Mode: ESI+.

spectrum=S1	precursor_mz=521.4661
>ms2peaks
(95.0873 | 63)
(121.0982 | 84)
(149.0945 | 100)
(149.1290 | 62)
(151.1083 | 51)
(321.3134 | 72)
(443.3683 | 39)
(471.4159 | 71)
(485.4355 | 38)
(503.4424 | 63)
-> Tentative composition C32H61N2O3+. Another ion of the same compound would help confirm this. Eluted at 17.1 min.
Peaks:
- m/z 149.0945 C10H13O+
- m/z 151.1083 C5H15N2O3+
- m/z 321.3134 C22H41O+

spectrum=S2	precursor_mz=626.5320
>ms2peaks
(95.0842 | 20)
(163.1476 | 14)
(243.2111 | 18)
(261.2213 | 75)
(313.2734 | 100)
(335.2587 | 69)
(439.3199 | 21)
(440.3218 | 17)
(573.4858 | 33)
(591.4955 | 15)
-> Tentative composition C37H72NO6+. Eluted at 17.2 min.
Peaks:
- m/z 95.0842 C7H11+
- m/z 163.1476 C12H19+
- m/z 243.2111 C18H27+
- m/z 261.2213 C18H29O+
- m/z 313.2734 C19H37O3+
- m/z 335.2587 C21H35O3+
- m/z 573.4858 C37H65O4+ loss of 2 H2O + NH3
- m/z 591.4955 C37H67O5+ loss of H2O + NH3

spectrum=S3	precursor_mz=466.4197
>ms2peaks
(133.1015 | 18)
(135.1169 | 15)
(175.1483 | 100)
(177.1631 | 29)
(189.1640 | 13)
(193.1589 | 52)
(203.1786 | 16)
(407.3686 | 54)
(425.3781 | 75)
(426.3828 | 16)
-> Tentative composition C27H57NNaO3+. Another ion of the same compound would help confirm this. Eluted at 17.3 min.
Peaks:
- m/z 135.1169 C10H15+
- m/z 175.1483 C13H19+
- m/z 189.1640 C14H21+
- m/z 193.1589 C13H21O+

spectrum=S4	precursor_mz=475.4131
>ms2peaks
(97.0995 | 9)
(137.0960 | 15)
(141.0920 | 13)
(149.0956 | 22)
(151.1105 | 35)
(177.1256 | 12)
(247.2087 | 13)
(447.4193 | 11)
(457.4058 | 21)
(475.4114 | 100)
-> Tentative composition C31H55O3+. Eluted at 17.3 min.
Peaks:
- m/z 97.0995 C7H13+
- m/z 137.0960 C9H13O+
- m/z 141.0920 C8H13O2+
- m/z 149.0956 C10H13O+
- m/z 151.1105 C10H15O+
- m/z 177.1256 C12H17O+
- m/z 447.4193 C30H55O2+ loss of CO
- m/z 457.4058 C31H53O2+ loss of H2O
- m/z 475.4114 C31H55O3+ precursor

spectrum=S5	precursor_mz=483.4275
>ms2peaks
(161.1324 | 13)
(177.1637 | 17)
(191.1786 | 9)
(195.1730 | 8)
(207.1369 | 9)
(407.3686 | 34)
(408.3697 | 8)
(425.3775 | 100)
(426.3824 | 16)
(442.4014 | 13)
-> Tentative composition C32H55N2O+. Eluted at 17.3 min.
Peaks:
- m/z 177.1637 C13H21+
- m/z 191.1786 C14H23+
- m/z 195.1730 C13H23O+
- m/z 407.3686 C30H47+ loss of C2H8N2O
- m/z 425.3775 C30H49O+ loss of C2H6N2
- m/z 442.4014 C30H52NO+ loss of C2H3N

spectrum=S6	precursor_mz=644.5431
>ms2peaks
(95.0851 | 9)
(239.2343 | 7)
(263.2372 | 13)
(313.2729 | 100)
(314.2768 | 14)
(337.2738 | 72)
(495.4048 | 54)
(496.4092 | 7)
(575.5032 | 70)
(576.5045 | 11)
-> Tentative composition C37H74NO7+. Eluted at 17.3 min.
Peaks:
- m/z 95.0851 C7H11+
- m/z 239.2343 C16H31O+
- m/z 263.2372 C18H31O+
- m/z 313.2729 C19H37O3+
- m/z 337.2738 C21H37O3+

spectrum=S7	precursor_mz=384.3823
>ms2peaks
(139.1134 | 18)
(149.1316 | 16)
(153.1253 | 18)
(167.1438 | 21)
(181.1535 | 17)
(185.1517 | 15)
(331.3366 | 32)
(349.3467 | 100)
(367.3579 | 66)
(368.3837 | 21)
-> Likely formula C24H46O2 ([M+NH4]+, ion C24H50NO2+). Eluted at 17.3 min.
Peaks:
- m/z 153.1253 C10H17O+
- m/z 167.1438 C11H19O+
- m/z 185.1517 C11H21O2+
- m/z 331.3366 C24H43+ loss of 2 H2O + NH3
- m/z 349.3467 C24H45O+ loss of H2O + NH3
- m/z 367.3579 C24H47O2+ loss of NH3

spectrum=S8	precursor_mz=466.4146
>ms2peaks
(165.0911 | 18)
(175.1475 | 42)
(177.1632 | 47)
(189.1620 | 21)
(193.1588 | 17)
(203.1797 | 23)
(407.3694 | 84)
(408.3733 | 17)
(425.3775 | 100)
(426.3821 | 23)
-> Candidate ion formulas, none certain: C31H52N3+, score 0.16. Eluted at 17.3 min.

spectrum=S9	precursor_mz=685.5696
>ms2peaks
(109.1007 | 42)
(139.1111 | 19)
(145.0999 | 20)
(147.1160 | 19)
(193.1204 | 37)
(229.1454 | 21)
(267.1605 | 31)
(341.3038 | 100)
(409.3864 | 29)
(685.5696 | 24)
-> Tentative composition C39H77N2O7+. Another ion of the same compound would help confirm this. Eluted at 17.4 min.
Peaks:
- m/z 109.1007 C8H13+
- m/z 139.1111 C9H15O+
- m/z 145.0999 C11H13+
- m/z 147.1160 C11H15+
- m/z 193.1204 C12H17O2+
- m/z 267.1605 C15H23O4+
- m/z 341.3038 C21H41O3+
- m/z 685.5696 C39H77N2O7+ precursor

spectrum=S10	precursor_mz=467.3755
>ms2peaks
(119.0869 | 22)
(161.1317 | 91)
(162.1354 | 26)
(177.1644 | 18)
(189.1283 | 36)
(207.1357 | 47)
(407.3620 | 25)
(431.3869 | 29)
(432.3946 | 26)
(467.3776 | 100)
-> Tentative composition C28H51O5+. Possibly formed in the source. Eluted at 17.5 min.
Peaks:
- m/z 119.0869 C9H11+
- m/z 177.1644 C13H21+
- m/z 189.1283 C13H17O+
- m/z 207.1357 C13H19O2+
- m/z 467.3776 C28H51O5+ precursor

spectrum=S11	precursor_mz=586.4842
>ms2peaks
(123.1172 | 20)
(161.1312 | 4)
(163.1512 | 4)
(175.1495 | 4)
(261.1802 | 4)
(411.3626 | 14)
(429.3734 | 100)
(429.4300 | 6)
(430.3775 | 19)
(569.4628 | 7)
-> Tentative composition C37H64NO4+. Eluted at 17.5 min.
Peaks:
- m/z 123.1172 C9H15+
- m/z 411.3626 C29H47O+
- m/z 429.3734 C29H49O2+
- m/z 429.4300 C27H57O3+

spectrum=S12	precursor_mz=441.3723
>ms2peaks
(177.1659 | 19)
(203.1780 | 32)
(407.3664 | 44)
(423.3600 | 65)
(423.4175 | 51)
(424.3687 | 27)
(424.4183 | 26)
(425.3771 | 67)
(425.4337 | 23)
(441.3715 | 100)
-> The ion is C30H49O2+. Eluted at 17.5 min.

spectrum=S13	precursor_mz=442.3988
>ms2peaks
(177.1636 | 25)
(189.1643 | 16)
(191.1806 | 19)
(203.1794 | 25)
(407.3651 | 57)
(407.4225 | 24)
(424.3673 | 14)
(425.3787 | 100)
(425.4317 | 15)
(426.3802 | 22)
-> Likely formula C30H48O ([M+NH4]+, ion C30H52NO+). This scan alone may not settle the call. Eluted at 17.5 min.
Peaks:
- m/z 177.1636 C13H21+
- m/z 189.1643 C14H21+
- m/z 191.1806 C14H23+
- m/z 203.1794 C15H23+
- m/z 407.3651 C30H47+ loss of H2O + NH3
- m/z 425.3787 C30H49O+ loss of NH3

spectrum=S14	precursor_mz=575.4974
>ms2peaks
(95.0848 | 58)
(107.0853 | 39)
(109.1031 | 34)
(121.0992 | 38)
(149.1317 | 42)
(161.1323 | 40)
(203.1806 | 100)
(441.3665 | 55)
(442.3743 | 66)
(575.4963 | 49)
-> Not annotated. Eluted at 17.5 min.

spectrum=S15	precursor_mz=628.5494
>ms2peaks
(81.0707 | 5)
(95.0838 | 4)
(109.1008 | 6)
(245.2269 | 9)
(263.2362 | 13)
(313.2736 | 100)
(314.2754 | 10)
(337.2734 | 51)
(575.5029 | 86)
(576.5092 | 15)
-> Tentative composition C37H74NO6+. Eluted at 17.7 min.
Peaks:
- m/z 81.0707 C6H9+
- m/z 95.0838 C7H11+
- m/z 109.1008 C8H13+
- m/z 245.2269 C18H29+
- m/z 263.2362 C18H31O+
- m/z 313.2736 C19H37O3+
- m/z 337.2734 C21H37O3+
- m/z 575.5029 C37H67O4+ loss of 2 H2O + NH3

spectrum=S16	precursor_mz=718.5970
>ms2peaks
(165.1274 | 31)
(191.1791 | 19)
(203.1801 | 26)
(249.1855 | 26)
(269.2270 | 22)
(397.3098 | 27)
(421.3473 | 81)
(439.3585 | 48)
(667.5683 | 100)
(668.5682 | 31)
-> Tentative composition C44H80NO6+. This scan alone may not settle the call. Eluted at 17.7 min.
Peaks:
- m/z 165.1274 C11H17O+
- m/z 191.1791 C14H23+
- m/z 203.1801 C15H23+
- m/z 249.1855 C16H25O2+
- m/z 269.2270 C20H29+
- m/z 421.3473 C23H49O6+

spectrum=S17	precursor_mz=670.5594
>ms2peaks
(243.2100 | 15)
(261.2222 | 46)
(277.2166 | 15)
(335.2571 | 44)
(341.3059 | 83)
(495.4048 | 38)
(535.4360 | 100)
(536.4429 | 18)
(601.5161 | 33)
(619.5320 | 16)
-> The ion is C39H76NO7+. Eluted at 17.8 min.
Peaks:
- m/z 243.2100 C18H27+
- m/z 261.2222 C18H29O+
- m/z 277.2166 C18H29O2+
- m/z 335.2571 C21H35O3+
- m/z 341.3059 C21H41O3+
- m/z 495.4048 C30H55O5+

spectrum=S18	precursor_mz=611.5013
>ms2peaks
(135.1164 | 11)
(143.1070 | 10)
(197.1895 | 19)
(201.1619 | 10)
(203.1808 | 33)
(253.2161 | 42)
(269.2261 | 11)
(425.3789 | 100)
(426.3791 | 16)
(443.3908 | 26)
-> Tentative composition C40H67O4+. Eluted at 17.8 min.
Peaks:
- m/z 135.1164 C10H15+
- m/z 143.1070 C8H15O2+
- m/z 197.1895 C13H25O+
- m/z 201.1619 C15H21+
- m/z 203.1808 C15H23+
- m/z 253.2161 C16H29O2+
- m/z 269.2261 C20H29+
- m/z 425.3789 C30H49O+
- m/z 443.3908 C30H51O2+

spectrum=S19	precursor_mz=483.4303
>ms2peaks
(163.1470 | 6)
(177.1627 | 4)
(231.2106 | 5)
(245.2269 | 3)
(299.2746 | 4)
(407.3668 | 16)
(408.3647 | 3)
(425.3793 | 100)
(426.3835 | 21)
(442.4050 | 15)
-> Tentative composition C32H55N2O+. Eluted at 17.9 min.
Peaks:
- m/z 163.1470 C12H19+
- m/z 177.1627 C13H21+
- m/z 231.2106 C17H27+
- m/z 299.2746 C22H35+
- m/z 407.3668 C30H47+ loss of C2H8N2O
- m/z 425.3793 C30H49O+ loss of C2H6N2
- m/z 442.4050 C30H52NO+ loss of C2H3N

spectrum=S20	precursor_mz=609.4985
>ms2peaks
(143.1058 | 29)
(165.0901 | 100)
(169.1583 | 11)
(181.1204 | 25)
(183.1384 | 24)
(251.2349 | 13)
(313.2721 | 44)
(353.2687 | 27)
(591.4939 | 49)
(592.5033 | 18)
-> No confident match or formula. Eluted at 17.9 min.

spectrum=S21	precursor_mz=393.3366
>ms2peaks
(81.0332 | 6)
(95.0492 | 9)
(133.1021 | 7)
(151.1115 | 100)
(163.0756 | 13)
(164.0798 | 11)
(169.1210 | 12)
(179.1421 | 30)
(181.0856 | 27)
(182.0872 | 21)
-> Tentative composition C25H45O3+. Eluted at 17.9 min.
Peaks:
- m/z 81.0332 C5H5O+
- m/z 95.0492 C6H7O+
- m/z 151.1115 C10H15O+
- m/z 163.0756 C10H11O2+
- m/z 169.1210 C10H17O2+
- m/z 179.1421 C12H19O+
- m/z 181.0856 C10H13O3+
Structure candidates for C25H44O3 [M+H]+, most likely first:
- 15-(3-methyl-5-pentylfuran-2-yl)pentadecanoic acid, CCCCCc1cc(C)c(CCCCCCCCCCCCCCC(=O)O)o1 (0.13)
- not listed (0.87)

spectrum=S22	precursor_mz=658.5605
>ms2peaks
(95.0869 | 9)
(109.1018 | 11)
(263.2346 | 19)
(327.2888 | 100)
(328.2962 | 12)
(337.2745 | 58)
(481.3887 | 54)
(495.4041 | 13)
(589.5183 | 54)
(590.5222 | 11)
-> Tentative composition C38H76NO7+. Eluted at 17.9 min.
Peaks:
- m/z 95.0869 C7H11+
- m/z 109.1018 C8H13+
- m/z 263.2346 C18H31O+
- m/z 327.2888 C20H39O3+
- m/z 337.2745 C21H37O3+

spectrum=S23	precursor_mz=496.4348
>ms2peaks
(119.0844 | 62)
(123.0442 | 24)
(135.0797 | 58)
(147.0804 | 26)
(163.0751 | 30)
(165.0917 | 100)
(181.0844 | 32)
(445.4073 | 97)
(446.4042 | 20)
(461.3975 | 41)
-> Tentative composition C30H58NO4+. This scan alone may not settle the call. Eluted at 18.0 min.
Peaks:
- m/z 119.0844 C9H11+
- m/z 123.0442 C7H7O2+
- m/z 135.0797 C9H11O+
- m/z 147.0804 C10H11O+
- m/z 163.0751 C10H11O2+
- m/z 165.0917 C10H13O2+
- m/z 181.0844 C10H13O3+
- m/z 461.3975 C30H53O3+ loss of H2O + NH3

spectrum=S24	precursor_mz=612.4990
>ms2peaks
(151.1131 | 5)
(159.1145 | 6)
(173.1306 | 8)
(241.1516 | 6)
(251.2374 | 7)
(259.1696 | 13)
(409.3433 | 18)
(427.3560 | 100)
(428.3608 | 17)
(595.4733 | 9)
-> Tentative composition C39H66NO4+. Eluted at 18.2 min.
Peaks:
- m/z 151.1131 C10H15O+
- m/z 173.1306 C13H17+
- m/z 251.2374 C17H31O+
- m/z 259.1696 C17H23O2+
- m/z 409.3433 C29H45O+
- m/z 427.3560 C29H47O2+
- m/z 595.4733 C39H63O4+ loss of NH3

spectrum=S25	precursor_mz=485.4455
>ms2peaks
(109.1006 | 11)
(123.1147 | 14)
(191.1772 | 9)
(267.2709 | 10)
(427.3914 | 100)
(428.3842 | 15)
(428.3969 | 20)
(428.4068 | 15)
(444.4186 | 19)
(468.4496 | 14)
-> Tentative composition C32H57N2O+. Another ion of the same compound would help confirm this. Eluted at 18.3 min.
Peaks:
- m/z 109.1006 C8H13+
- m/z 123.1147 C9H15+
- m/z 191.1772 C14H23+
- m/z 427.3914 C30H51O+ loss of C2H6N2
- m/z 428.3842 C29H50NO+ loss of C3H7N
- m/z 444.4186 C30H54NO+ loss of C2H3N

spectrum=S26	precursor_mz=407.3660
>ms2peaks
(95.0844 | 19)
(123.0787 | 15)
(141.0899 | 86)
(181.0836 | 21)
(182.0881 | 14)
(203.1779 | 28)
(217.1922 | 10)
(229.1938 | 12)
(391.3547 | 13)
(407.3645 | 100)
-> The ion is C30H47+. This scan alone may not settle the call. Eluted at 18.3 min.

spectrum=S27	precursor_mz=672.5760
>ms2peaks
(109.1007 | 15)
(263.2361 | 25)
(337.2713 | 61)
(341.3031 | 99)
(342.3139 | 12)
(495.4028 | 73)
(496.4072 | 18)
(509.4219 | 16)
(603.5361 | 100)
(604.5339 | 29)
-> The ion is C39H78NO7+. Eluted at 18.3 min.
Peaks:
- m/z 109.1007 C8H13+
- m/z 263.2361 C18H31O+
- m/z 337.2713 C21H37O3+
- m/z 341.3031 C21H41O3+
- m/z 342.3139 C24H40N+
- m/z 604.5339 C38H70NO4+ loss of CH8O3

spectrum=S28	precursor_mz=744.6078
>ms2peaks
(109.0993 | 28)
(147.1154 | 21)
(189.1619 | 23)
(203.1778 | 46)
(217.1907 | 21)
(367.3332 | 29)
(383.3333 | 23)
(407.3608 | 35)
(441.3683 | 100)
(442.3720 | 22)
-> Likely formula C46H78O6 ([M+NH4]+, ion C46H82NO6+). Eluted at 18.4 min.
Peaks:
- m/z 109.0993 C8H13+
- m/z 147.1154 C11H15+
- m/z 189.1619 C14H21+
- m/z 203.1778 C15H23+
- m/z 367.3332 C27H43+
- m/z 383.3333 C27H43O+
- m/z 441.3683 C30H49O2+

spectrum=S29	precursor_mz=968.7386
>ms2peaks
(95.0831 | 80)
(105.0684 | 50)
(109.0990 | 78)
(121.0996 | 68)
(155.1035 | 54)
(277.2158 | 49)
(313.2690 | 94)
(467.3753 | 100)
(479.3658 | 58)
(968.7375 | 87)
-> Tentative composition C55H102NO12+. This scan alone may not settle the call. Eluted at 18.4 min.
Peaks:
- m/z 105.0684 C8H9+
- m/z 277.2158 C18H29O2+
- m/z 467.3753 C28H51O5+
- m/z 479.3658 C36H47+
- m/z 968.7375 C55H102NO12+ precursor

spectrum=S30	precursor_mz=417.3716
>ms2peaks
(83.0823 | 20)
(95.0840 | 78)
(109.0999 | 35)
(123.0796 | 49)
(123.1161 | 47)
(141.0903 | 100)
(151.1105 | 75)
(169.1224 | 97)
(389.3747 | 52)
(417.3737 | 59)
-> Tentative composition C28H49O2+. This scan alone may not settle the call. Eluted at 18.4 min.
Peaks:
- m/z 95.0840 C7H11+
- m/z 109.0999 C8H13+
- m/z 123.0796 C8H11O+
- m/z 123.1161 C9H15+
- m/z 141.0903 C8H13O2+
- m/z 151.1105 C10H15O+
- m/z 169.1224 C10H17O2+
- m/z 389.3747 C27H49O+ loss of CO
- m/z 417.3737 C28H49O2+ precursor

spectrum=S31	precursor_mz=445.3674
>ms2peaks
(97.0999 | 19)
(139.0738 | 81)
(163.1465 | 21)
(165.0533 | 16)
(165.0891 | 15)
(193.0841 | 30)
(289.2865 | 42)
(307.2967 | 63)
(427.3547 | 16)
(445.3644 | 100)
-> Likely formula C29H48O3 ([M+H]+, ion C29H49O3+). Eluted at 18.5 min.
Peaks:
- m/z 97.0999 C7H13+
- m/z 139.0738 C8H11O2+
- m/z 163.1465 C12H19+
- m/z 165.0533 C9H9O3+
- m/z 165.0891 C10H13O2+
- m/z 193.0841 C11H13O3+
- m/z 289.2865 C21H37+
- m/z 307.2967 C21H39O+
- m/z 427.3547 C29H47O2+ loss of H2O
- m/z 445.3644 C29H49O3+ precursor

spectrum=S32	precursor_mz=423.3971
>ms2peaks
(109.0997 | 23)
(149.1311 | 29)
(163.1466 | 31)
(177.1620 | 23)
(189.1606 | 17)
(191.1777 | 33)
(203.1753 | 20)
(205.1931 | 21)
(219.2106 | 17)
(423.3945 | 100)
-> Tentative composition C31H51+. Eluted at 18.5 min.
Peaks:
- m/z 109.0997 C8H13+
- m/z 163.1466 C12H19+
- m/z 177.1620 C13H21+
- m/z 191.1777 C14H23+
- m/z 205.1931 C15H25+
- m/z 219.2106 C16H27+
- m/z 423.3945 C31H51+ precursor

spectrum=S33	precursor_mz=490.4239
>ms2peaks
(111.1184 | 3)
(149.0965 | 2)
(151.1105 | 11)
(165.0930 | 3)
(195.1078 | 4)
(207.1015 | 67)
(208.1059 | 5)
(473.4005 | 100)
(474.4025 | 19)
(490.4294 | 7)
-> Likely alpha-TOCHOPHERYL ACETATE, CC(=O)Oc1c(C)c(C)c2c(c1C)CCC(C)(CCCC(C)CCCC(C)CCCC(C)C)O2 or a close isomer (C31H52O3, [M+NH4]+). Likely class: Prenol lipids. Eluted at 18.7 min.
Peaks:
- m/z 151.1105 C10H15O+
- m/z 207.1015 C12H15O3+
- m/z 473.4005 C31H53O3+ loss of NH3
- m/z 490.4294 C31H56NO3+ precursor
Structure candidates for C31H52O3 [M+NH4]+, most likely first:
- alpha-TOCHOPHERYL ACETATE, CC(=O)Oc1c(C)c(C)c2c(c1C)CCC(C)(CCCC(C)CCCC(C)CCCC(C)C)O2 (0.76)
- not listed (0.24)

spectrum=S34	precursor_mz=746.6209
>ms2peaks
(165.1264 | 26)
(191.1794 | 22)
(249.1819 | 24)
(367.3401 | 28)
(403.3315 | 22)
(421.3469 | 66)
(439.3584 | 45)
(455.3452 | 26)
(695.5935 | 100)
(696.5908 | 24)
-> Tentative composition C46H84NO6+. This scan alone may not settle the call. Eluted at 18.7 min.
Peaks:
- m/z 165.1264 C11H17O+
- m/z 191.1794 C14H23+
- m/z 249.1819 C16H25O2+
- m/z 403.3315 C30H43+
- m/z 421.3469 C23H49O6+
- m/z 696.5908 C45H78NO4+ loss of CH6O2

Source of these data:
Sample origin: Euphorbia milii
Instrument: Maxis II q-TOF
Preparation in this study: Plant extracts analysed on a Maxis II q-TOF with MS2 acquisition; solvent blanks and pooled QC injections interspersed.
Dataset: Various plant parts
